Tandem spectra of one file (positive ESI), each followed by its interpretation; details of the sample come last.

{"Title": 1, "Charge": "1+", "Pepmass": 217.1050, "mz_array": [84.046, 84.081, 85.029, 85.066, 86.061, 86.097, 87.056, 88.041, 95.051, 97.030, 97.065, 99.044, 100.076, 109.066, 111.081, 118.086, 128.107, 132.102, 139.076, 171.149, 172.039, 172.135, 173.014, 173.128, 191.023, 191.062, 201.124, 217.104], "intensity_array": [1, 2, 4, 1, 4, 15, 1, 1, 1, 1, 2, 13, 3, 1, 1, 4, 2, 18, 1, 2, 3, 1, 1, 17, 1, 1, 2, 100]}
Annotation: Small ions: 100.076 C5H10NO+, 87.056 C3H7N2O+, 86.097 C5H12N+, 86.061 C4H8NO+, 84.081 C5H10N+. Elutes at 0.5 min.

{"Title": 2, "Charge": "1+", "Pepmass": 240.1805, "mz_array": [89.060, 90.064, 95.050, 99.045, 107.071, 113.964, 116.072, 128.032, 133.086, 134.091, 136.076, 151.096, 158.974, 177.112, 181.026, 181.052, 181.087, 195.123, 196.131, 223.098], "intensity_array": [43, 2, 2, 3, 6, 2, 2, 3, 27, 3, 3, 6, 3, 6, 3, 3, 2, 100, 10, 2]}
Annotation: Likely 3,6,9,12-Tetraoxatetradecan-1-ol, CCOCCOCCOCCOCCO (C10H22O5, [M+NH4]+). Likely class: Organooxygen compounds. Elutes at 0.6 min.
Possible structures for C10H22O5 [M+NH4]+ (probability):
- 71% 3,6,9,12-Tetraoxatetradecan-1-ol, CCOCCOCCOCCOCCO
- 29% not listed
Peaks:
- 89.060 C4H9O2+
- 107.071 C4H11O3+ (piece *OCCOCCO)
- 151.096 C6H15O4+ (piece *OCCOCCOCCO)
- 177.112 C8H17O4+
- 195.123 C8H19O5+

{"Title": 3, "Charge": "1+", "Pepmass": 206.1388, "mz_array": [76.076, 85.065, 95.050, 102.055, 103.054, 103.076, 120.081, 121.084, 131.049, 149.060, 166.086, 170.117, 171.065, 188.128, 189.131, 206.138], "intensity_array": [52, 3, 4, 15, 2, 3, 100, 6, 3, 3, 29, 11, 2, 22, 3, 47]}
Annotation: Likely Dexpanthenol, CC(C)(CO)C(O)C(=O)NCCCO (C9H19NO4, [M+H]+). Elutes at 0.6 min.
Possible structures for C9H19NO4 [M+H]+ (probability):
- 74% Dexpanthenol, CC(C)(CO)C(O)C(=O)NCCCO
- 26% not listed
Peaks:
- 76.076 C3H10NO+
- 102.055 C4H8NO2+ (piece *C(=O)NCCCO)
- 120.081 C8H10N+
- 170.117 C9H16NO2+
- 188.128 C9H18NO3+
- 206.138 C9H20NO4+ precursor

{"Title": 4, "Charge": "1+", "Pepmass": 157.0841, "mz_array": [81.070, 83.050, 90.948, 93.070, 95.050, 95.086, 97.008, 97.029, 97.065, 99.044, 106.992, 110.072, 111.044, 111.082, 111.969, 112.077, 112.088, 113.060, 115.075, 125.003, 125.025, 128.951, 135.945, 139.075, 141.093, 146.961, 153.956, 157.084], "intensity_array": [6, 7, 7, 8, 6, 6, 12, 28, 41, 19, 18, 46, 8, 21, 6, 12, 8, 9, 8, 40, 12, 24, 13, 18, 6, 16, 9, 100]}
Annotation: Best ion formula, uncertain: C6H14NaO3+. This spectrum alone may not be enough to confirm it. Elutes at 0.6 min.

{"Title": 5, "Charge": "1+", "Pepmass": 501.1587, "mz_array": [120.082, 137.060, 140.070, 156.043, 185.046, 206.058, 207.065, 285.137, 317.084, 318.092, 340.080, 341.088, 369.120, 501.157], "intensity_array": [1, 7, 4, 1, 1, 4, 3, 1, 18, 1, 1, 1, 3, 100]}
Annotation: Tentatively COc1cc(OC)c(OC2OC(COC3OCC(O)(CO)C3O)C(O)C(O)C2O)c(OC)c1 or a related isomer (C20H30O13, [M+Na]+). Elutes at 0.7 min.
Peaks:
- 137.060 C8H9O2+
- 206.058 C11H10O4+•
- 207.065 C11H11O4+
- 317.084 C11H18NaO9+
- 341.088 C15H17O9+
- 501.157 C20H30NaO13+ precursor

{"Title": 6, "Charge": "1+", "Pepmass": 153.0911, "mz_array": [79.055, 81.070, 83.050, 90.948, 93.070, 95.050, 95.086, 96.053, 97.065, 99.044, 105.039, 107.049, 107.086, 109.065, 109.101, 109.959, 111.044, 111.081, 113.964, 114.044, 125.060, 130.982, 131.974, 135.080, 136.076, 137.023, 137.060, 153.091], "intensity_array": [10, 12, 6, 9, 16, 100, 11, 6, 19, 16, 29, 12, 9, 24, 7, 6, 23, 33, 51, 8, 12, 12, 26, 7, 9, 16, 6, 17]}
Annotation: Ion C9H13O2+, likely [M+H]+ of C9H12O2; structure open. Elutes at 0.7 min.
Peaks:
- 79.055 C6H7+
- 81.070 C6H9+
- 83.050 C5H7O+
- 93.070 C7H9+
- 95.050 C6H7O+
- 95.086 C7H11+
- 97.065 C6H9O+
- 99.044 C5H7O2+
- 107.049 C7H7O+
- 107.086 C8H11+
- 109.065 C7H9O+
- 109.101 C8H13+
- 111.044 C6H7O2+
- 111.081 C7H11O+
- 125.060 C7H9O2+
- 135.080 C9H11O+
- 137.060 C8H9O2+
- 153.091 C9H13O2+ precursor

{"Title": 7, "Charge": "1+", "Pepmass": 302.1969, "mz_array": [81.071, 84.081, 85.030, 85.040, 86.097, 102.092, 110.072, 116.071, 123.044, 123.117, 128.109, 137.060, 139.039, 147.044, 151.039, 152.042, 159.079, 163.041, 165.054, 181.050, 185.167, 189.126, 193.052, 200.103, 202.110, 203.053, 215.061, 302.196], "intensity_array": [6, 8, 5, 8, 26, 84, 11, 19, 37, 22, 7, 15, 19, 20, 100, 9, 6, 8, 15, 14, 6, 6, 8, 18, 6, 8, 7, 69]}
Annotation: [M+H]+ of C15H27NO5; best candidate, uncertain: CC1(C)CC(OC(=O)CCC(=O)O)CC(C)(C)N1CCO. This scan alone may not settle the call. Elutes at 0.7 min.
Possible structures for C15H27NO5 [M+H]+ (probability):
- 60% CC1(C)CC(OC(=O)CCC(=O)O)CC(C)(C)N1CCO
- 40% not listed
Peaks:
- 84.081 C5H10N+
- 86.097 C5H12N+
- 102.092 C5H12NO+
- 116.071 C5H10NO2+
- 123.044 C7H7O2+
- 123.117 C9H15+
- 137.060 C8H9O2+
- 139.039 C7H7O3+
- 147.044 C9H7O2+
- 151.039 C8H7O3+
- 165.054 C9H9O3+
- 302.196 C15H28NO5+ precursor

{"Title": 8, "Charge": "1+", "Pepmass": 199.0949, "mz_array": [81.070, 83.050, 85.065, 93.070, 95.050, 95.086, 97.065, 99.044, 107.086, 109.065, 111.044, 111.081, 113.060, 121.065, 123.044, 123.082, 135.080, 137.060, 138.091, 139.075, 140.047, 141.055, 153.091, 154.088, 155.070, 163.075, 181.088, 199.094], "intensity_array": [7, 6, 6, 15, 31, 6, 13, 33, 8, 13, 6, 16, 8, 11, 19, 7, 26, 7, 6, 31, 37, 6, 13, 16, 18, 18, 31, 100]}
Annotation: Small ions: 141.055 C7H9O3+, 135.080 C9H11O+, 123.044 C7H7O2+, 121.065 C8H9O+, 113.060 C6H9O2+, 111.081 C7H11O+, 109.065 C7H9O+, 107.086 C8H11+, 85.065 C5H9O+. Elutes at 0.7 min.

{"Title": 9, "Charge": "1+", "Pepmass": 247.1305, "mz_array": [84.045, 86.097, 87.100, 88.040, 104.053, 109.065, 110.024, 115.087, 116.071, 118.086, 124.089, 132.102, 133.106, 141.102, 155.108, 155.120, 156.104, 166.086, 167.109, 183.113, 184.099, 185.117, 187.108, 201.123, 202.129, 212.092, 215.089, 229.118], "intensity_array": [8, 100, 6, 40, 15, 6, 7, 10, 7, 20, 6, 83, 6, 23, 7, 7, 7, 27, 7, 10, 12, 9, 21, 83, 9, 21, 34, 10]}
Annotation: Small ions: 132.102 C6H14NO2+, 118.086 C5H12NO2+, 116.071 C5H10NO2+, 115.087 C5H11N2O+, 109.065 C7H9O+, 88.040 C3H6NO2+, 86.097 C5H12N+, 84.045 C4H6NO+. Elutes at 0.7 min.

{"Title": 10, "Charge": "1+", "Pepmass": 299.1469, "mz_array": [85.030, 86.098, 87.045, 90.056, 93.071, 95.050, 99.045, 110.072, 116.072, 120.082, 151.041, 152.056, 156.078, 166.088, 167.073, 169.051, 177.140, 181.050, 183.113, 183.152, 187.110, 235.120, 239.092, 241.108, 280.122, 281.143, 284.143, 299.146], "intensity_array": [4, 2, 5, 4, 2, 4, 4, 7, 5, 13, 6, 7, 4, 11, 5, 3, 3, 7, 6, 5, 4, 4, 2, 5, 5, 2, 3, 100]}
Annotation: Small ions: 110.072 C5H8N3+. Elutes at 0.7 min.

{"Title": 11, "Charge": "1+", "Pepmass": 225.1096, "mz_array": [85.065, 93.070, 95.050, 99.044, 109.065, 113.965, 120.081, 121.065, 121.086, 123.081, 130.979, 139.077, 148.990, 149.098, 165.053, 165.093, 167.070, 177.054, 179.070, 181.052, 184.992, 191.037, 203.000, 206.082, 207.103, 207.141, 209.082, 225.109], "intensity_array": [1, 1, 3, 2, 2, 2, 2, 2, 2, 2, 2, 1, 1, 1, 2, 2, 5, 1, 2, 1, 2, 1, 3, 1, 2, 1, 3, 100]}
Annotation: Small ions: 121.086 C5H13O3+, 120.081 C8H10N+, 99.044 C5H7O2+, 85.065 C5H9O+. Elutes at 0.7 min.

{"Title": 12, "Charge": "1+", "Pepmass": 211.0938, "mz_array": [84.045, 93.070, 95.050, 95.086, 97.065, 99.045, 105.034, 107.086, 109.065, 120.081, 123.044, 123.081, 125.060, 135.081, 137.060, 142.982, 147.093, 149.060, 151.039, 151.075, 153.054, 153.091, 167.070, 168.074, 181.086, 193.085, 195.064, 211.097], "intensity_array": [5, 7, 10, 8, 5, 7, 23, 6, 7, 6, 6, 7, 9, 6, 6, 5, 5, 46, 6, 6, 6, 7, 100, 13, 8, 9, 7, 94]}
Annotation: Small ions: 120.081 C8H10N+, 99.045 C5H7O2+, 97.065 C6H9O+, 95.086 C7H11+. Candidate ion formulas, none certain: C9H16NaO4+, score 0.17. Elutes at 0.8 min.

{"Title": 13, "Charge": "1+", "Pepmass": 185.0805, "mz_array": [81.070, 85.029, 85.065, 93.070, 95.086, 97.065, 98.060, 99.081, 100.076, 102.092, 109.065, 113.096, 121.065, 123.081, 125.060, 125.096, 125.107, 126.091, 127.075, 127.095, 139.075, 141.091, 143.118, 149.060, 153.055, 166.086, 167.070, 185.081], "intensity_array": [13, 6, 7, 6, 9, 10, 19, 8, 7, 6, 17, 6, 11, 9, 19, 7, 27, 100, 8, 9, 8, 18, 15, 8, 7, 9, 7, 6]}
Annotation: Ion formula C9H13O4+; adduct and structure open. Some main peaks are unassigned, so the spectrum may be mixed. Elutes at 0.8 min.

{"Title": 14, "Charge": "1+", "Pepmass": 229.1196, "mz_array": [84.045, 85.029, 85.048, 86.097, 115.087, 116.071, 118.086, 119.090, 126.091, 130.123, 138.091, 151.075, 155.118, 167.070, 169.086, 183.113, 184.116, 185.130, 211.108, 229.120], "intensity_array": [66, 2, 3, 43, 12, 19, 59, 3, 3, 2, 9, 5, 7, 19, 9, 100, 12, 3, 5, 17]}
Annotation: Tentatively Pyroglutamylvaline, CC(C)C(NC(=O)C1CCC(=O)N1)C(=O)O or a related isomer (C10H16N2O4, [M+H]+). Elutes at 0.8 min.
Possible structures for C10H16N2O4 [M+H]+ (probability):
- 60% Pyroglutamylvaline, CC(C)C(NC(=O)C1CCC(=O)N1)C(=O)O
- 4% 3-(3,6-dioxo-5-propan-2-ylpiperazin-2-yl)propanoic acid, CC(C)C1NC(=O)C(CCC(=O)O)NC1=O
- 36% not listed
Peaks:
- 84.045 C4H6NO+
- 86.097 C5H12N+
- 115.087 C5H11N2O+
- 116.071 C5H10NO2+
- 118.086 C5H12NO2+
- 138.091 C8H12NO+
- 151.075 C9H11O2+
- 155.118 C8H15N2O+
- 167.070 C9H11O3+
- 169.086 C9H13O3+
- 183.113 C9H15N2O2+
- 211.108 C10H15N2O3+
- 229.120 C10H17N2O4+ precursor

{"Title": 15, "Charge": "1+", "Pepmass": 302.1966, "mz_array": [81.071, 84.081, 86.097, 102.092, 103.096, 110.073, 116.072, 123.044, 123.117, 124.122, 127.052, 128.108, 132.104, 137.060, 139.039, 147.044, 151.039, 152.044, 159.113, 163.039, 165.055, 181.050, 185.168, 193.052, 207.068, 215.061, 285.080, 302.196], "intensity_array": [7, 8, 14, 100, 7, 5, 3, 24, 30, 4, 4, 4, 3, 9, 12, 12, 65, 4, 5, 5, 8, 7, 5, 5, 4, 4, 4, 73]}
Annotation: [M+H]+ of C15H27NO5; best candidate, uncertain: CC1(C)CC(OC(=O)CCC(=O)O)CC(C)(C)N1CCO. Elutes at 0.8 min.
Possible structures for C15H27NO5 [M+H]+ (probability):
- 70% CC1(C)CC(OC(=O)CCC(=O)O)CC(C)(C)N1CCO
- 30% not listed
Peaks:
- 81.071 C6H9+
- 84.081 C5H10N+
- 86.097 C5H12N+
- 102.092 C5H12NO+
- 123.044 C7H7O2+
- 123.117 C9H15+
- 137.060 C8H9O2+
- 139.039 C7H7O3+
- 147.044 C9H7O2+
- 151.039 C8H7O3+
- 163.039 C9H7O3+
- 165.055 C9H9O3+
- 302.196 C15H28NO5+ precursor

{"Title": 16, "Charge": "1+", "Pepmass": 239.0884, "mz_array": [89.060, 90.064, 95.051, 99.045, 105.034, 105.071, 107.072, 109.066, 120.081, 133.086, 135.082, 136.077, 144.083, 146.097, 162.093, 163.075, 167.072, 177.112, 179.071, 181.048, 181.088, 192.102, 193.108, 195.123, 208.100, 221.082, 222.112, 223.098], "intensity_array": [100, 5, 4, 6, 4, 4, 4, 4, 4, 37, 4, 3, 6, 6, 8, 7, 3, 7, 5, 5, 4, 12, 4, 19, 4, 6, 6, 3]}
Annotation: Small ions: 133.086 C6H13O3+, 99.045 C5H7O2+, 89.060 C4H9O2+. Elutes at 0.8 min.

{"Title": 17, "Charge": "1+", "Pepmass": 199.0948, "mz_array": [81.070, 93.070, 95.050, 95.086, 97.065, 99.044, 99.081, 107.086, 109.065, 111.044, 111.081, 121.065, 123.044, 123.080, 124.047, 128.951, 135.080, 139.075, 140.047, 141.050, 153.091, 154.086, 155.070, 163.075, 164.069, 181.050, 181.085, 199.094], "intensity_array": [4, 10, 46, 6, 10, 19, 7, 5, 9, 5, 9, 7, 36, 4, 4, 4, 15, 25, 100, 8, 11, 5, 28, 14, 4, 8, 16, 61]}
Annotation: Precursor loses H2O to 181.085, 2 H2O to 163.075. Small ions: 135.080 C9H11O+, 123.044 C7H7O2+, 121.065 C8H9O+, 111.081 C7H11O+, 111.044 C6H7O2+, 109.065 C7H9O+, 107.086 C8H11+, 99.081 C6H11O+. Elutes at 0.8 min.

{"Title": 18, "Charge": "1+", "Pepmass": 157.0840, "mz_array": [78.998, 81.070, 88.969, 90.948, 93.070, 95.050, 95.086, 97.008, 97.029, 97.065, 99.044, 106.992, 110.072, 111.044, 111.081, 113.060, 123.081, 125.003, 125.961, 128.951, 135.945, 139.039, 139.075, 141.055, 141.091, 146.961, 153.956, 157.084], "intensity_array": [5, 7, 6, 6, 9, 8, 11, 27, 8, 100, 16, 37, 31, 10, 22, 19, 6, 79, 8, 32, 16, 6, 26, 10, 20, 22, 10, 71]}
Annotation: Best ion formula, uncertain: C6H14NaO3+. This spectrum alone may not be enough to confirm it. Elutes at 0.8 min.

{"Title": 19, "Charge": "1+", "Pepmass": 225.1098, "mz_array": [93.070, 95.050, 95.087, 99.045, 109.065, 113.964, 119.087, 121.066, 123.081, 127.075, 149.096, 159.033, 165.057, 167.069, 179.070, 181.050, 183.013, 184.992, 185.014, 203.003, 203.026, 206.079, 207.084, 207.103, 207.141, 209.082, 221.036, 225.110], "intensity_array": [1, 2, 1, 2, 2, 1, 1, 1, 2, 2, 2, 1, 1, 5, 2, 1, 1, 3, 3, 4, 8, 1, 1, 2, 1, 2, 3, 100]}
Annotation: Best ion formula, uncertain: C10H18NaO4+. This scan alone may not settle the call. Elutes at 0.8 min.

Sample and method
Listed for the study as a whole: Homo sapiens, environmental samples
MS platform: Orbitrap (Q-Exactive)
Study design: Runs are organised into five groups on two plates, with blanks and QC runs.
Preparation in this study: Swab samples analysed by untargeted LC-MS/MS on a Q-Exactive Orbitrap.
Material: swab
Accession: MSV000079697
